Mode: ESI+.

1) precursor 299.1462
	71.0495 = 6 (C4H7O+)
	81.0701 = 5 (C6H9+)
	89.0598 = 4 (C4H9O2+)
	95.0492 = 5 (C6H7O+)
	95.0854 = 3 (C7H11+)
	99.0441 = 28 (C5H7O2+)
	109.0648 = 4 (C7H9O+)
	123.0804 = 4 (C8H11O+)
	127.1117 = 6 (C8H15O+)
	135.0800 = 4 (C9H11O+)
	155.1064 = 5 (C9H15O2+)
	195.1011 = 4 (C11H15O3+)
	238.0951 = 4
	263.1286 = 3
	265.1435 = 6
	280.1393 = 4
	281.1365 = 9 (C13H22NaO5+ loss of H2O)
	299.1458 = 100 (C13H24NaO6+ (precursor))
Interpretation: Tentative composition C13H24NaO6+. Another ion of the same compound would help confirm this. Confidence 0.76. RT 126 s.

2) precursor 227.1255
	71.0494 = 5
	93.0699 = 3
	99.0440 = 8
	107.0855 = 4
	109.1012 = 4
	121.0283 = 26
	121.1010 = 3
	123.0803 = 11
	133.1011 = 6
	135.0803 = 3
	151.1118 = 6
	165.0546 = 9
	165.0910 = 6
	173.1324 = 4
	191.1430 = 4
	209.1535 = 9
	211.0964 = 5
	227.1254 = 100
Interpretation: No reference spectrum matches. No formula scored well. Small ions: 71.0494 C4H7O+. RT 122 s.

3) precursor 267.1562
	99.0440 = 4 (C5H7O2+)
	109.0648 = 2 (C7H9O+)
	125.0596 = 3 (C7H9O2+)
	135.0804 = 2 (C9H11O+)
	145.1011 = 2 (C11H13+)
	171.1171 = 3 (C13H15+ loss of H9NaO4)
	173.0958 = 2
	185.1324 = 3
	189.1273 = 3 (C13H17O+ loss of H7NaO3)
	191.1065 = 4
	203.1430 = 3
	209.1158 = 3 (C10H18NaO3+ loss of C3H6O)
	221.1533 = 2
	227.1255 = 2 (C10H20NaO4+ loss of C3H4)
	231.1383 = 6
	249.1113 = 5
	249.1475 = 8 (C13H22NaO3+ loss of H2O)
	267.1562 = 100 (C13H24NaO4+ (precursor))
Interpretation: Tentative composition C13H24NaO4+. A better scan would help confirm this. Confidence 0.81. RT 122 s.

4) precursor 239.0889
	59.0496 = 9 (C3H7O+)
	87.0441 = 3 (C4H7O2+)
	89.0598 = 6 (C4H9O2+)
	95.0492 = 7 (C6H7O+)
	99.0440 = 6 (C5H7O2+)
	105.0335 = 15 (C7H5O+)
	109.0649 = 4 (C7H9O+)
	123.0803 = 4 (C8H11O+)
	140.0468 = 4 (C7H8O3+•)
	153.0909 = 6 (C9H13O2+ loss of CH3NaO3)
	155.0703 = 4 (C8H11O3+ loss of C2H5NaO2)
	163.0753 = 15 (C10H11O2+ loss of H5NaO3)
	179.1065 = 3
	181.0858 = 4 (C10H13O3+ loss of H3NaO2)
	215.0592 = 8
	217.0750 = 4
	221.1180 = 4
	239.0890 = 100 (C10H16NaO5+ (precursor))
Interpretation: Tentative composition C10H16NaO5+. Another ion of the same compound would help confirm this. Confidence 0.89. RT 126 s.

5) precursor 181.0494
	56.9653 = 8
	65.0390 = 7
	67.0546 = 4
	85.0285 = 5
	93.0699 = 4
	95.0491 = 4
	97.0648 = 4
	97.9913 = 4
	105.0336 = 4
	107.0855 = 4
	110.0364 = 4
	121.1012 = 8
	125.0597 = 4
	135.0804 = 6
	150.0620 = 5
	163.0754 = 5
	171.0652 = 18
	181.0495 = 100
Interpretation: [M+H-H2O]+ of C9H10O5; best candidate, uncertain: Syringic acid, COc1cc(C(=O)O)cc(OC)c1O. RT 127 s.

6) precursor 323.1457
	59.0496 = 6 (C3H7O+)
	81.0700 = 2 (C6H9+)
	89.0597 = 5 (C4H9O2+)
	97.0648 = 2 (C6H9O+)
	99.0442 = 2 (C5H7O2+)
	101.0231 = 2 (C4H5O3+)
	102.0913 = 2
	107.0856 = 2 (C8H11+)
	117.0544 = 2 (C5H9O3+)
	123.0422 = 2 (C5H8NaO2+)
	124.9521 = 2
	125.0962 = 2 (C8H13O+)
	145.0497 = 2 (C6H9O4+)
	159.0655 = 3 (C7H11O4+)
	232.0701 = 2
	305.1358 = 5 (C15H22NaO5+ loss of H2O)
	305.1727 = 2
	323.1463 = 100 (C15H24NaO6+ (precursor))
Interpretation: C15H24NaO6+; most likely C15H24O6 as [M+Na]+. No structure assigned. Confidence 0.90. RT 123 s.

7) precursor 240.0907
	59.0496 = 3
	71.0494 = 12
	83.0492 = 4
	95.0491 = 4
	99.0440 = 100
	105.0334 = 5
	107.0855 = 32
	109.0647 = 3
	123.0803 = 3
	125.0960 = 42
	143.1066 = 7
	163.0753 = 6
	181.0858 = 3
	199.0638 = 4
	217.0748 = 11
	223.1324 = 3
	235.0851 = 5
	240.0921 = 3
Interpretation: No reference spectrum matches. No formula scored well. Small ions: 107.0855 C8H11+, 71.0494 C4H7O+. RT 124 s.

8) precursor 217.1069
	55.0547 = 9 (C4H7+)
	83.0492 = 17 (C5H7O+)
	83.0856 = 3
	85.0649 = 4
	87.0441 = 2
	89.0233 = 3
	89.0597 = 16 (C4H9O2+)
	101.0597 = 16 (C5H9O2+)
	111.0440 = 66 (C6H7O2+)
	112.0473 = 5
	127.0754 = 5 (C7H11O2+ loss of C3H6O3)
	129.0545 = 19 (C6H9O3+ loss of C4H8O2)
	155.0702 = 100 (C8H11O3+ loss of C2H6O2)
	156.0737 = 9
	173.0808 = 94 (C8H13O4+ loss of C2H4O)
	174.0841 = 9
	199.0962 = 11 (C10H15O4+ loss of H2O)
	217.1070 = 77 (C10H17O5+ (precursor))
Interpretation: [M+H]+ of C10H16O5; best candidate, uncertain: Lactone G (AA-DEG), O=C1CCCCC(=O)OCCOCCO1. Confidence 0.63. RT 125 s.
Structure candidates for C10H16O5 [M+H]+, most likely first: Lactone G (AA-DEG), O=C1CCCCC(=O)OCCOCCO1: 63%; none of these: 37%

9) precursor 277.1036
	59.0495 = 8 (C3H7O+)
	71.0494 = 10 (C4H7O+)
	93.0697 = 4
	95.0493 = 5 (C6H7O+)
	99.0440 = 100 (C5H7O2+)
	100.0473 = 7
	107.0855 = 36 (C8H11+)
	125.0961 = 80 (C8H13O+)
	126.0996 = 9
	143.1065 = 26 (C8H15O2+)
	144.1100 = 4
	181.0857 = 10 (C10H13O3+ loss of C3H5NaO2)
	199.0964 = 6 (C10H15O4+ loss of C3H3NaO)
	241.1432 = 20
	242.1457 = 4
	258.0827 = 10
	259.0937 = 3
	277.1039 = 78 (C13H18NaO5+ (precursor))
Interpretation: Tentative composition C13H18NaO5+. A better scan would help confirm this. Confidence 0.72. RT 125 s.

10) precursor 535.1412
	87.0441 = 93 (C4H7O2+)
	89.0598 = 88 (C4H9O2+)
	103.0390 = 100 (C4H7O3+)
	127.0389 = 17 (C6H7O3+)
	131.0703 = 24 (C6H11O3+)
	133.0858 = 62 (C6H13O3+)
	140.0680 = 17
	147.0654 = 9 (C6H11O4+)
	167.0698 = 16 (C9H11O3+)
	177.1116 = 9 (C8H17O4+)
	181.0497 = 9 (C9H9O4+)
	192.0390 = 33 (C8H9NaO4+•)
	195.1012 = 96 (C11H15O3+)
	217.0748 = 52
	235.0852 = 20
	275.0794 = 9
	359.1728 = 33
	535.1432 = 56 (C23H28NaO13+ (precursor))
Interpretation: C23H28NaO13+; most likely C23H28O13 as [M+Na]+. No structure assigned. Class: Tannins. Confidence 0.89. RT 124 s.
Structure candidates for C23H28O13 [M+Na]+, most likely first: COc1cc(OC2OC(COC(=O)c3cc(OC)c(O)c(OC)c3)C(O)C(O)C2O)cc(OC)c1O (in silico): 15%; COc1cc(C(=O)OCC2OC(Oc3c(OC)cc(O)cc3OC)C(O)C(O)C2O)cc(OC)c1O: 3%; COc1cc(C(=O)OCC2OC(Oc3cc(O)c(OC)c(OC)c3)C(O)C(O)C2O)cc(OC)c1O: 3%; none of these: 79%

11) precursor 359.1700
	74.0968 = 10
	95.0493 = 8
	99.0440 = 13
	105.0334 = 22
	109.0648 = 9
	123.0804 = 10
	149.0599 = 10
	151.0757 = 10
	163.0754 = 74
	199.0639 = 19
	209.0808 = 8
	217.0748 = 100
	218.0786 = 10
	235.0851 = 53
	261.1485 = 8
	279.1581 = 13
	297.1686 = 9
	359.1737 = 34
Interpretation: Tentative composition C17H27O8+. Another ion of the same compound would help confirm this. RT 124 s.

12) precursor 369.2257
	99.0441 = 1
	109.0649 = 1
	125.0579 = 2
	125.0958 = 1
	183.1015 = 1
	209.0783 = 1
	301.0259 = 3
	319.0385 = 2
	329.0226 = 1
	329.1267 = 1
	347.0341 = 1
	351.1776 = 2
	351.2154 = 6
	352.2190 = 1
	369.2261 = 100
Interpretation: Tentative composition C18H34NaO6+. RT 124 s.

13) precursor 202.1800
	71.0858 = 2
	95.0854 = 2
	107.0855 = 5 (C8H11+ loss of C3H13NO2)
	109.0647 = 4
	119.0855 = 7
	121.1012 = 3
	137.0597 = 4
	137.0960 = 7
	143.1066 = 100 (C8H15O2+ loss of C3H9N)
	144.1099 = 9
	149.0961 = 6
	167.1066 = 18
	168.1101 = 2
	185.1174 = 2
	202.1799 = 17 (C11H24NO2+ (precursor))
Interpretation: [M]+ of C11H24NO2; best candidate, uncertain: Hexanoylcholine, CCCCCC(=O)OCC[N+](C)(C)C. Class: Organonitrogen compounds. A better scan would help confirm this. Confidence 0.55. RT 123 s.
Structure candidates for C11H24NO2 [M]+, most likely first: Hexanoylcholine, CCCCCC(=O)OCC[N+](C)(C)C: 55%; none of these: 45%

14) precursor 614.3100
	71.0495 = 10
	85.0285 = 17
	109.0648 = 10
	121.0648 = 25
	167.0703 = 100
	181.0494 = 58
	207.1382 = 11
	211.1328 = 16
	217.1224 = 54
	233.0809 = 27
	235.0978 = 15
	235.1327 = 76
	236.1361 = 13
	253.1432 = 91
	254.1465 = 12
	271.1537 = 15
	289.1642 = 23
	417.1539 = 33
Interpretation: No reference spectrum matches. No formula scored well. Small ions: 109.0648 C7H9O+, 85.0285 C4H5O2+, 71.0495 C4H7O+. RT 124 s.

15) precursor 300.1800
	71.0494 = 40 (C4H7O+)
	81.0701 = 40 (C6H9+)
	95.0491 = 41 (C6H7O+)
	95.0855 = 33 (C7H11+)
	97.0646 = 43 (C6H9O+)
	99.0440 = 84 (C5H7O2+)
	102.0913 = 36
	109.0649 = 35 (C7H9O+)
	111.0804 = 37 (C7H11O+)
	127.1117 = 62 (C8H15O+)
	155.1066 = 54 (C9H15O2+)
	191.0704 = 50
	195.1014 = 33 (C11H15O3+)
	209.0810 = 36
	217.0753 = 43
	247.1327 = 33 (C15H19O3+ loss of 2 H2O + NH3)
	265.1423 = 39 (C15H21O4+ loss of H2O + NH3)
	281.1358 = 100
Interpretation: Tentative composition C15H26NO5+. Confidence 0.56. RT 124 s.

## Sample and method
Species: Homo sapiens
MS platform: Q Exactive
Study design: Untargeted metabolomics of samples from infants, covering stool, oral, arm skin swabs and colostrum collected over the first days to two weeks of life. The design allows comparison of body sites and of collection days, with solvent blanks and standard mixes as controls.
Sample metadata: extract: ethanol-water (9:1); material: arm skin swab; method: C18 reverse phase, positive ESI, Q Exactive; time: day 1
